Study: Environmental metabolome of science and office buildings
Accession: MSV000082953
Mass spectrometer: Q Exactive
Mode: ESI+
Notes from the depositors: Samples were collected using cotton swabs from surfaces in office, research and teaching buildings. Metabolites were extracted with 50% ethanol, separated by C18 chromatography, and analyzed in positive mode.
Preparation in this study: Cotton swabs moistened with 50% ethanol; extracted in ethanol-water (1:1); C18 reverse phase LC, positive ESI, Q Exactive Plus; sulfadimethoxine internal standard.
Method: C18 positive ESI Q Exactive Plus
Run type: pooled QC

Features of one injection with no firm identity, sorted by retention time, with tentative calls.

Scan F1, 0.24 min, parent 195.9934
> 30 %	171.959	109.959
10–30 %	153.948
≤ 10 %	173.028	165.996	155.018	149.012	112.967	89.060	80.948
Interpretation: Probably not a sample metabolite as such: iron adduct ion, FeC6H8N2O2+. A better scan would help confirm this.

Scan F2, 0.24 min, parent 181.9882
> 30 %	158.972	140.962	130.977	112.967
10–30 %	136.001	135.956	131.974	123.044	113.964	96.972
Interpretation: Likely inorganic or metal-containing ion. A better scan would help confirm this.

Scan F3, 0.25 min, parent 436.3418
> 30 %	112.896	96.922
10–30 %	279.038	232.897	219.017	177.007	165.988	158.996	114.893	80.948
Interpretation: Best ion formula, uncertain: C26H46NO4+. A better scan would help confirm this. Some main peaks are unassigned, so the spectrum may be mixed.
